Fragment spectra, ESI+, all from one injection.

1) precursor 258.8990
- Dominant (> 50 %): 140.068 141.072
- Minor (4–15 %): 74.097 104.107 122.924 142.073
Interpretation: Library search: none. Formula: undetermined. tR 0.3 min.

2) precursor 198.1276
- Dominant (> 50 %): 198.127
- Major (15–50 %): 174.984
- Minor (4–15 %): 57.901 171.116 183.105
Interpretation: Ion C14H16N+, likely [M+H]+ of C14H15N; structure open. tR 3.4 min.
Peak assignments: m/z 171.116 C13H15+ (loss of HCN); m/z 183.105 C13H13N+•; m/z 198.127 C14H16N+ (precursor)
Candidates for C14H15N [M+H]+, with the chance of each: 4-ethyl-8,9-dihydro-7H-cyclopenta[f]isoquinoline, CCc1nccc2c3c(ccc12)CCC3 0.05; 2-[4-(cyclopenten-1-yl)phenyl]propanenitrile, CC(C#N)c1ccc(C2=CCCC2)cc1 0.04; 3-methyl-1-methylidene-2,3,7,8-tetrahydrobenzo[f]isoindole, C=C1NC(C)c2cc3c(cc21)CCC=C3 0.03; none of these 0.88

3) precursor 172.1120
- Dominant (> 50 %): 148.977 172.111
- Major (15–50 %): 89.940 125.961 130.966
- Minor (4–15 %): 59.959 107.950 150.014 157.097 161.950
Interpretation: Likely inorganic or metal-containing ion. tR 3.4 min.

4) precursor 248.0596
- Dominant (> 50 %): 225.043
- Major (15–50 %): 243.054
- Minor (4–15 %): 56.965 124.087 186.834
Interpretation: Likely siloxane background ion. tR 4.2 min.

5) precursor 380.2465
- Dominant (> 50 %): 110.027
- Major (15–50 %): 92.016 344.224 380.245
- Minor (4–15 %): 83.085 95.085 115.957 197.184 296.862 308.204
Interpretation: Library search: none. Tentative formulas, best first: C18H38NO5S+ (79% of fragment height). By mass alone: 95.085 C7H11+, 83.085 C6H11+. tR 4.3 min.

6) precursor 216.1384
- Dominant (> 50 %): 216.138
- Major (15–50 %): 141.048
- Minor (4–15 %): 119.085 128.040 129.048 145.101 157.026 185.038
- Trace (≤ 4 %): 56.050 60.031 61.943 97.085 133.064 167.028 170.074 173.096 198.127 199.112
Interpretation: Best ion formula, uncertain: C14H18NO+. A better scan would help confirm this. tR 4.7 min.

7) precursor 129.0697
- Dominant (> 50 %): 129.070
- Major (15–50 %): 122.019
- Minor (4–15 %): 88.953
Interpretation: Best ion formula, uncertain: C10H9+. Another ion of the same compound would help confirm this. tR 5.0 min.

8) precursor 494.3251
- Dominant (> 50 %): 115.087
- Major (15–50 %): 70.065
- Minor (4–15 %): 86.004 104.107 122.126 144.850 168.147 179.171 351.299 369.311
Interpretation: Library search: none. Formula: undetermined. By mass alone: 115.087 C5H11N2O+, 104.107 C5H14NO+, 70.065 C4H8N+. Commonly read as 70.065 (proline immonium), though other structures fit. tR 5.4 min.

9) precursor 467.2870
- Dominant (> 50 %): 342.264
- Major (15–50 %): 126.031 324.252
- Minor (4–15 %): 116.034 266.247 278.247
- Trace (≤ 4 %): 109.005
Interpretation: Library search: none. Tentative formulas, best first: C26H40N2NaO4+ (88% of fragment height). tR 5.6 min.

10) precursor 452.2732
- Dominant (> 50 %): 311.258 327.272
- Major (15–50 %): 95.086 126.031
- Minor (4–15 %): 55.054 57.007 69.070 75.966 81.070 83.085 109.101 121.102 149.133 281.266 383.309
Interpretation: Best ion formula, uncertain: C21H39N3NaO6+. Another ion of the same compound would help confirm this. tR 5.7 min.
Peak assignments: m/z 55.054 C4H7+; m/z 69.070 C5H9+; m/z 81.070 C6H9+; m/z 83.085 C6H11+; m/z 95.086 C7H11+; m/z 109.101 C8H13+; m/z 121.102 C9H13+; m/z 149.133 C11H17+; m/z 311.258 C19H35O3+ (loss of C2H4N3NaO3)

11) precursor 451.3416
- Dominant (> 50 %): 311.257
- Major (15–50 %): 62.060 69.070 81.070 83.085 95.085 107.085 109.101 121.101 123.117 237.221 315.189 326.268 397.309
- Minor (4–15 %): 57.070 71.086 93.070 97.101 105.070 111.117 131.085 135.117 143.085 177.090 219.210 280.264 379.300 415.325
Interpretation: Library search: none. Formula: undetermined. Precursor loses 3 H2O to 397.309. By mass alone: 143.085 C11H11+, 135.117 C10H15+, 131.085 C10H11+, 123.117 C9H15+, 121.101 C9H13+, 111.117 C8H15+, 109.101 C8H13+, 107.085 C8H11+, 105.070 C8H9+, 97.101 C7H13+, 95.085 C7H11+, 93.070 C7H9+, 83.085 C6H11+, 81.070 C6H9+, 71.086 C5H11+, 69.070 C5H9+, 62.060 C2H8NO+, 57.070 C4H9+. tR 5.8 min.

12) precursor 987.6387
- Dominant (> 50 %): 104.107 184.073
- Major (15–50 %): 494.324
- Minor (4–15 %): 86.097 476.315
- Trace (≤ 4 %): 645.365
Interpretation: Best ion formula, uncertain: C48H97N2O14P2+. tR 5.9 min.
Peak assignments: m/z 86.097 C5H12N+; m/z 104.107 C5H14NO+; m/z 184.073 C5H15NO4P+; m/z 476.315 C31H42NO3+; m/z 494.324 C24H49NO7P+

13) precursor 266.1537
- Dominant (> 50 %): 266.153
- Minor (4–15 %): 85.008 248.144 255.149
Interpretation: Best ion formula, uncertain: C18H20NO+. Another ion of the same compound would help confirm this. tR 6.1 min.

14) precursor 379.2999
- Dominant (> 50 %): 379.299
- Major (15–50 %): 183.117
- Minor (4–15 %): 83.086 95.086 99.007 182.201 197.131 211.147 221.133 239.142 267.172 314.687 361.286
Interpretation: Best ion formula, uncertain: C27H39O+. A better scan would help confirm this. tR 6.1 min.
Peak assignments: m/z 83.086 C6H11+; m/z 95.086 C7H11+; m/z 183.117 C14H15+ (loss of C13H24O); m/z 197.131 C15H17+ (loss of C12H22O); m/z 211.147 C16H19+ (loss of C11H20O); m/z 221.133 C17H17+ (loss of C10H22O); m/z 239.142 C17H19O+ (loss of C10H20); m/z 379.299 C27H39O+ (precursor)

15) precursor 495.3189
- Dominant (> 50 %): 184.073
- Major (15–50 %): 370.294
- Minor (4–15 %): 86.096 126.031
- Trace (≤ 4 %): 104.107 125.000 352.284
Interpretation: Tentatively the lipid PE O-16:0 (C21H44NO7P, [M+CH3CN+H]+). Another ion of the same compound would help confirm this. tR 6.2 min.
Peak assignments: m/z 86.096 C5H12N+; m/z 126.031 C2H9NO3P+; m/z 184.073 C5H15NO4P+; m/z 370.294 C21H40NO4+ (loss of C2H8NO3P)

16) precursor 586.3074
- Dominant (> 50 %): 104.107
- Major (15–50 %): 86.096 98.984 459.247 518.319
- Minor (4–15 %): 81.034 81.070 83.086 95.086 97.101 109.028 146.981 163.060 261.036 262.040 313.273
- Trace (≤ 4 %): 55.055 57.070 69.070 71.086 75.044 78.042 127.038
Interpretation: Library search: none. Formula: undetermined. By mass alone: 109.028 C6H5O2+, 104.107 C5H14NO+, 97.101 C7H13+, 95.086 C7H11+, 86.096 C5H12N+, 83.086 C6H11+, 81.034 C5H5O+. Commonly read as 104.107 (choline), 86.096 (leucine or isoleucine immonium), though other structures fit. tR 6.3 min.

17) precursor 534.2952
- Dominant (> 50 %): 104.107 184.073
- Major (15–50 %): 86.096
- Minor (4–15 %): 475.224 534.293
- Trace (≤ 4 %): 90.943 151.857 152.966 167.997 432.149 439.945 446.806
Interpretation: Likely the lipid LPC 16:0 (C24H50NO7P, [M+K]+). Another ion of the same compound would help confirm this. tR 6.3 min.
Peak assignments: m/z 86.096 C5H12N+; m/z 104.107 C5H14NO+; m/z 534.293 C24H50KNO7P+ (precursor)

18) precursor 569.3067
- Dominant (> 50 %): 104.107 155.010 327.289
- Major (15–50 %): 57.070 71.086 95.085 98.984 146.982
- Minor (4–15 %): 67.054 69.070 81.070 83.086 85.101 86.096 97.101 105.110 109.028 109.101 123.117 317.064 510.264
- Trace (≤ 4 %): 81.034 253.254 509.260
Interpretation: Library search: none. Formula: undetermined. By mass alone: 123.117 C9H15+, 109.101 C8H13+, 109.028 C6H5O2+, 104.107 C5H14NO+, 97.101 C7H13+, 95.085 C7H11+, 86.096 C5H12N+, 85.101 C6H13+, 83.086 C6H11+, 81.070 C6H9+, 71.086 C5H11+, 69.070 C5H9+, 67.054 C5H7+, 57.070 C4H9+. Commonly read as 104.107 (choline), though other structures fit. tR 6.3 min.

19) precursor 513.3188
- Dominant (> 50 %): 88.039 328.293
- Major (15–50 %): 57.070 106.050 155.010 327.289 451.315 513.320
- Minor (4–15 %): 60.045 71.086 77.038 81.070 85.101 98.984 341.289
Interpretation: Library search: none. Formula: undetermined. By mass alone: 106.050 C3H8NO3+, 88.039 C3H6NO2+, 85.101 C6H13+, 81.070 C6H9+, 71.086 C5H11+, 60.045 C2H6NO+, 57.070 C4H9+. tR 6.4 min.

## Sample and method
Source given for the study: environmental samples
Acquired on: Q Exactive
Method: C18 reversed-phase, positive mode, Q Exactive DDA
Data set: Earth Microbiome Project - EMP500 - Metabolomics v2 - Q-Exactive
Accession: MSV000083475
